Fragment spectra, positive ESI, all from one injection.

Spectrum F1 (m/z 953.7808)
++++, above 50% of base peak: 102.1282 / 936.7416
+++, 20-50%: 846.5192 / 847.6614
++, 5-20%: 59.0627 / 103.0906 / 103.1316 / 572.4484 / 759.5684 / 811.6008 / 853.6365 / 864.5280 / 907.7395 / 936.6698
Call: Best ion formula, uncertain: C59H105N2O7+. Another ion of the same compound would help confirm this. Eluted at 9.9 min.

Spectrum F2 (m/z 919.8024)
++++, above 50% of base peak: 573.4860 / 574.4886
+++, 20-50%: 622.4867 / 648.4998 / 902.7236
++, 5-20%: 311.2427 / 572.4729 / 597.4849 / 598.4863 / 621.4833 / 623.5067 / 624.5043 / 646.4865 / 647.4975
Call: Best ion formula, uncertain: C57H108NO7+. The selected precursor is its M+1 isotope peak. Eluted at 9.9 min.

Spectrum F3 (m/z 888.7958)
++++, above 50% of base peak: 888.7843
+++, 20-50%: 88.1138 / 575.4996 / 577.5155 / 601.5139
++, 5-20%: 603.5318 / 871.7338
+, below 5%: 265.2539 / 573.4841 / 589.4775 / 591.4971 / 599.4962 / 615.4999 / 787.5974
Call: Best ion formula, uncertain: C56H106NO6+. This scan alone may not settle the call. Eluted at 9.9 min.

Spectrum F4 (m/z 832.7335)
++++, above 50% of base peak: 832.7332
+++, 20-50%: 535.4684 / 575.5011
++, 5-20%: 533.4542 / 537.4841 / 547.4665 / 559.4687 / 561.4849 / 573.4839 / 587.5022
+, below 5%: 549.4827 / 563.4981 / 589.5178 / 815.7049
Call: Composition C52H98NO6+; not identified further. Confidence 1.00. Eluted at 10.1 min.
Fragment ions: 832.7332: C52H98NO6+ precursor | 589.5178: C38H69O4+ | 587.5022: C38H67O4+ | 575.5011: C37H67O4+ | 561.4849: C36H65O4+ | 559.4687: C36H63O4+ | 533.4542: C34H61O4+

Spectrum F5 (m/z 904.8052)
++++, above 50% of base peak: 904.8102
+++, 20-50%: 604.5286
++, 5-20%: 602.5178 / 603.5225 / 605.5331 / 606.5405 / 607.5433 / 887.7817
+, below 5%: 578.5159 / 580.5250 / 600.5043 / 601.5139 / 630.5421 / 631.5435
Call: Losses from the precursor: NH3 to 887.7817. No confident formula. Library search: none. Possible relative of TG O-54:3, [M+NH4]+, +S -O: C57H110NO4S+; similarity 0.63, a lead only. Eluted at 10.5 min.

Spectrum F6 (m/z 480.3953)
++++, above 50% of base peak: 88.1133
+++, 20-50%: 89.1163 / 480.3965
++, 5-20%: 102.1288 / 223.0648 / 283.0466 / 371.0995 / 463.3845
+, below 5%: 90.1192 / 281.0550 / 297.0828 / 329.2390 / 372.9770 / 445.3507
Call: Small ions: 102.1288 C6H16N+, 88.1133 C5H14N+. No confident formula. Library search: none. Eluted at 11.1 min.

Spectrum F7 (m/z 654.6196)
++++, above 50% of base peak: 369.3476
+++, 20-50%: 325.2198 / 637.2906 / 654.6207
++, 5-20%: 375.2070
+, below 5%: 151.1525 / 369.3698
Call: Composition C44H80NO2+; not identified further. This scan alone may not settle the call. Some main peaks are unassigned, so the spectrum may be mixed. Eluted at 11.2 min.

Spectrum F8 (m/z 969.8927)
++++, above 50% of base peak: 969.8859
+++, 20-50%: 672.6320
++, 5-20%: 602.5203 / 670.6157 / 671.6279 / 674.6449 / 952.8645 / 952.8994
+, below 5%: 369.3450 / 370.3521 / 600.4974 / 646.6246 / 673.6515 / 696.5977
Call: Best ion formula, uncertain: C63H118NO5+. The selected precursor is its M+1 isotope peak. Confidence 0.72. Eluted at 11.4 min.

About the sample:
Source: Homo sapiens
Clinical group: control
Material: plasma
Study: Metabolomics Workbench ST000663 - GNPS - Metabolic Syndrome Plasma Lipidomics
